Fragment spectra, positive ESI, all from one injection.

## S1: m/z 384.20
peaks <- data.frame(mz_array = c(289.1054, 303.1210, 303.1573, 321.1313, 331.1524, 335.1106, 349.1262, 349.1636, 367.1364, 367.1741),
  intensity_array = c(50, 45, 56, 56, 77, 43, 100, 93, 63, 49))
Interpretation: No formula scored well. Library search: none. Eluted at 321 s.

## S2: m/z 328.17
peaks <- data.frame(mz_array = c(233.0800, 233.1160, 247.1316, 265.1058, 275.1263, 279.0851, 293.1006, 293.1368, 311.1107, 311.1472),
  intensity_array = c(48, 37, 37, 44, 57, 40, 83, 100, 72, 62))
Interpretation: No formula scored well. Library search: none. Eluted at 279 s.

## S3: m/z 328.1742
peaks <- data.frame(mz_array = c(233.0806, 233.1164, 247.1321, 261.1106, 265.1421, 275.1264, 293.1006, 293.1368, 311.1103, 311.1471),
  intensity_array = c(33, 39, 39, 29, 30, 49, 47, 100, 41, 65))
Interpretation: No formula scored well. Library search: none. Eluted at 315 s.

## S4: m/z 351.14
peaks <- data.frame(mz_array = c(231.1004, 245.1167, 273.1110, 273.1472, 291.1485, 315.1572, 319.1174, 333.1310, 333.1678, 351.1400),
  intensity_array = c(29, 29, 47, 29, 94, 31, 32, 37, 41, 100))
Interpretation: No formula scored well. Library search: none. Eluted at 369 s.

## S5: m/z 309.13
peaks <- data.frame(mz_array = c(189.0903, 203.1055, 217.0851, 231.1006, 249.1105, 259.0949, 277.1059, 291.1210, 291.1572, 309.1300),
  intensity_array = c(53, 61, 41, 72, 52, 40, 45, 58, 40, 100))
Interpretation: No formula scored well. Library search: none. Eluted at 338 s.

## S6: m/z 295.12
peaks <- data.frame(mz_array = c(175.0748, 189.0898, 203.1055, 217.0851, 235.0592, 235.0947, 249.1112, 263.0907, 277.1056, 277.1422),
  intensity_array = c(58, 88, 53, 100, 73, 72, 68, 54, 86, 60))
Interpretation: No formula scored well. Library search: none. Eluted at 290 s.

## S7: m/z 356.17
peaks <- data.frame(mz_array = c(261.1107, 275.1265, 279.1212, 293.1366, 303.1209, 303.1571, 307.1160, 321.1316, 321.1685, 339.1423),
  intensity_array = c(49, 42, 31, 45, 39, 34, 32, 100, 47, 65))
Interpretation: Likely calcium adduct ion: CaC13H32O8+. Estimated probability 0.91. Eluted at 316 s.

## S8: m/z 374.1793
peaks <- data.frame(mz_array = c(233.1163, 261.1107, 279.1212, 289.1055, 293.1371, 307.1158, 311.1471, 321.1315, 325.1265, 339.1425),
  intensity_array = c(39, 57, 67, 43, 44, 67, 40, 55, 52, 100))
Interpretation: No formula scored well. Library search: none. Eluted at 329 s.

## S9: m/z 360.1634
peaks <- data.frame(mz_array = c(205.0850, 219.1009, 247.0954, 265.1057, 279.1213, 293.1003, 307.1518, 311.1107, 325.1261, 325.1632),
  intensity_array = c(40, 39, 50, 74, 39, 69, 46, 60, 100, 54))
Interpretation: No formula scored well. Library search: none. Eluted at 332 s.

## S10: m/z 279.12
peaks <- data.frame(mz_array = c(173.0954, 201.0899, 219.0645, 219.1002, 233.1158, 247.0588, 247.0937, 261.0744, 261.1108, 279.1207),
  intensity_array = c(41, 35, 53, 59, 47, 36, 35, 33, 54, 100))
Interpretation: No formula scored well. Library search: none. Eluted at 330 s.

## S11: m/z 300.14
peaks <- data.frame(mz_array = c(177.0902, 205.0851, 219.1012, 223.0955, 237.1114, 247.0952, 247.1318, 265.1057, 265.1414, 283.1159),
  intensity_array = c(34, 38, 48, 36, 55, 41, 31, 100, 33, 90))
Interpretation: No formula scored well. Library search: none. Eluted at 243 s.

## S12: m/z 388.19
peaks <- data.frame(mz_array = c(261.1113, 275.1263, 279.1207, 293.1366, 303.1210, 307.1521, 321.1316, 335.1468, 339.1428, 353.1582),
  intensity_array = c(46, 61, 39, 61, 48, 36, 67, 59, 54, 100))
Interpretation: No formula scored well. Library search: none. Eluted at 367 s.

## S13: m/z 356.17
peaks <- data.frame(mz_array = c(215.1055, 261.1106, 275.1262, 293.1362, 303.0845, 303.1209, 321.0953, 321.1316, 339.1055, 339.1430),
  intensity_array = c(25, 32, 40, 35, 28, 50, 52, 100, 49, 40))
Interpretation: Likely calcium adduct ion: CaC13H32O8+. Estimated probability 0.91. Eluted at 250 s.

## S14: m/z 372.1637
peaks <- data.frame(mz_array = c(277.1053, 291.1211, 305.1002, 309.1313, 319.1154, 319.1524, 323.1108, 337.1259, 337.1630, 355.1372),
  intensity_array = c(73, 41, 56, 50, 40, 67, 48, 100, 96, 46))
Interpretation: No formula scored well. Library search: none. Eluted at 323 s.

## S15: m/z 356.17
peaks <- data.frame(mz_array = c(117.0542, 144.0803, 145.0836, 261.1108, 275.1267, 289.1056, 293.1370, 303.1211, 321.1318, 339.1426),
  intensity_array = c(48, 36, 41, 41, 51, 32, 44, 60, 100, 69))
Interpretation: Likely calcium adduct ion: CaC13H32O8+. Estimated probability 0.91. Eluted at 292 s.

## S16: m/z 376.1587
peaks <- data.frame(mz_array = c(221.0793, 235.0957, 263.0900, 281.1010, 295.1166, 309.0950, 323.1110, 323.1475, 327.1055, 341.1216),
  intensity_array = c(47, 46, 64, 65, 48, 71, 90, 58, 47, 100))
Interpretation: No formula scored well. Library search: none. Eluted at 263 s.

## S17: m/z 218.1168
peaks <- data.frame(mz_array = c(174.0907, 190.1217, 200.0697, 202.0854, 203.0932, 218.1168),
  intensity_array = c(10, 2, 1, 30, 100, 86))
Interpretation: No formula scored well. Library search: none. Eluted at 272 s.

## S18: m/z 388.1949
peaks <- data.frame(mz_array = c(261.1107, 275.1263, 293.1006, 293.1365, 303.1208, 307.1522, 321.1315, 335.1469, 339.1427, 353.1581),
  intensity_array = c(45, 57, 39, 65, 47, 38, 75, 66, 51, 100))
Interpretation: No formula scored well. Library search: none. Eluted at 361 s.

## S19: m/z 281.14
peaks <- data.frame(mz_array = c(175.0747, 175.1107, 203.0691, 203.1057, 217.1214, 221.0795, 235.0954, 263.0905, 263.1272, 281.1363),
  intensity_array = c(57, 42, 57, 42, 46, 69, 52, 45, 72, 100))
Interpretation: No formula scored well. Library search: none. Eluted at 260 s.

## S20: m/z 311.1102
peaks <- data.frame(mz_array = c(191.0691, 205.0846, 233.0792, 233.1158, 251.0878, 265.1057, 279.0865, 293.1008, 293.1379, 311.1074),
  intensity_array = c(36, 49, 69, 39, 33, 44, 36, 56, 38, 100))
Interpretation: No formula scored well. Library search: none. Eluted at 241 s.

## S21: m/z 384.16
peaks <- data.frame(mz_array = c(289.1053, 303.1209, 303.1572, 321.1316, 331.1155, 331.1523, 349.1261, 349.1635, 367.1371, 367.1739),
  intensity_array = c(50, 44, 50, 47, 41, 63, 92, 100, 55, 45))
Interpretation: Likely calcium adduct ion: CaC13H32N2O6S+. Estimated probability 0.72. Eluted at 324 s.

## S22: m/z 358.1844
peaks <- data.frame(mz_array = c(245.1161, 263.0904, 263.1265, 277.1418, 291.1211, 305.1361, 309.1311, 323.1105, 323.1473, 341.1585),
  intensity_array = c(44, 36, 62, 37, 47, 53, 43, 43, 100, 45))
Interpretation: No formula scored well. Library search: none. Eluted at 336 s.

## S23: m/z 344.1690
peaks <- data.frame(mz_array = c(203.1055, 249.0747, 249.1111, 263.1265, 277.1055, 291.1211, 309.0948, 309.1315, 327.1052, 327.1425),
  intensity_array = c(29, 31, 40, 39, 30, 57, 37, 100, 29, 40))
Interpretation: No formula scored well. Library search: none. Eluted at 281 s.

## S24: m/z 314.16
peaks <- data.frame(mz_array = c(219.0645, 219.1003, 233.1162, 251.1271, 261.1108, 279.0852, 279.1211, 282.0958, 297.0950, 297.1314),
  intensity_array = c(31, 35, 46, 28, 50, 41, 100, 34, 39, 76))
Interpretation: No formula scored well. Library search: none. Eluted at 246 s.

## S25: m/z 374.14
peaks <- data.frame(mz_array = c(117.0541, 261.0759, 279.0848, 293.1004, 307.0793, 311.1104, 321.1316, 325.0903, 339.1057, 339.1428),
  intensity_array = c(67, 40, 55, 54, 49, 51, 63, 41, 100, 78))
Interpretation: Small ions: 117.0541 C5H9O3+. No formula scored well. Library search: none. Eluted at 243 s.

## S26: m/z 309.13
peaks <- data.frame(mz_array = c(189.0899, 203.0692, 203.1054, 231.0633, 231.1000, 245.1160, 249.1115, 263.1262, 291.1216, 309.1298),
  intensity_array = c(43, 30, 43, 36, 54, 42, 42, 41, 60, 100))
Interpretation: No formula scored well. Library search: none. Eluted at 279 s.

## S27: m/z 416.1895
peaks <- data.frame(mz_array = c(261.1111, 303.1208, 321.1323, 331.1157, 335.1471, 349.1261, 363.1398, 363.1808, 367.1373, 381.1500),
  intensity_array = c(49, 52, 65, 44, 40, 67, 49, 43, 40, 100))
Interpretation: No formula scored well. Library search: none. Eluted at 362 s.

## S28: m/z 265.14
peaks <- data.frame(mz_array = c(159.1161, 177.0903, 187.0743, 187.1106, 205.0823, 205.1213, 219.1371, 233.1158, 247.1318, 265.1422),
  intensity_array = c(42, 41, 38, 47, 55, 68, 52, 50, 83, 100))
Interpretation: No formula scored well. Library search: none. Eluted at 355 s.

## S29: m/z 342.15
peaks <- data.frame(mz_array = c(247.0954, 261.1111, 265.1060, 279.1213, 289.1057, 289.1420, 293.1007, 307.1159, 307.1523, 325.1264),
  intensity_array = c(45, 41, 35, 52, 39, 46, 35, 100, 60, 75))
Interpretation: Likely calcium adduct ion: CaC16H29NO2Cl+. Estimated probability 0.54. Eluted at 295 s.

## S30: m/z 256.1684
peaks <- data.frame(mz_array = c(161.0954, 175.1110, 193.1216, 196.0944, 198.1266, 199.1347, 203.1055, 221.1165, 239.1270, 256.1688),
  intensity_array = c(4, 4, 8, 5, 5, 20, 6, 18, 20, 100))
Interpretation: No formula scored well. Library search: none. Eluted at 309 s.

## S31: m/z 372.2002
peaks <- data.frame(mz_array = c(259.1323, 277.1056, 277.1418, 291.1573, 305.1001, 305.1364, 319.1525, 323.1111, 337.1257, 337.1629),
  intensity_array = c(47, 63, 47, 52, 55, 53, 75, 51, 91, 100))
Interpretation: No formula scored well. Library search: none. Eluted at 351 s.

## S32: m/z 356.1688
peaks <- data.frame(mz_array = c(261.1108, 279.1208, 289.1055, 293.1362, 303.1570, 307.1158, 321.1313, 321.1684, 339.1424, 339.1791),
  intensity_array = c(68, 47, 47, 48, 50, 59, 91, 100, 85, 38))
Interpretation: No formula scored well. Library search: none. Eluted at 367 s.

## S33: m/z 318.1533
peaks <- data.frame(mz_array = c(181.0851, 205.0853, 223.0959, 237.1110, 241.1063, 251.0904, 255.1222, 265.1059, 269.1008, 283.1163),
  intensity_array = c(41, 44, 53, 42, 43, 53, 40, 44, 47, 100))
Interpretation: No formula scored well. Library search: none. Eluted at 285 s.

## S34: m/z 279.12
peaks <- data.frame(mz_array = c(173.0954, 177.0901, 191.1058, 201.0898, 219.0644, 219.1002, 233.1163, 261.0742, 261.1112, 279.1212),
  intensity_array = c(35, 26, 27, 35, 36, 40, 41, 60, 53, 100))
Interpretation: No formula scored well. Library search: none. Eluted at 296 s.

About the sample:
Source given for the study: environmental samples
Acquired on: Q Exactive
Method: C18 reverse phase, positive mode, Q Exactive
Extract: solid phase extraction (PPL), methanol
Material: soil dissolved organic matter
Dataset: Soil DOM
Tags: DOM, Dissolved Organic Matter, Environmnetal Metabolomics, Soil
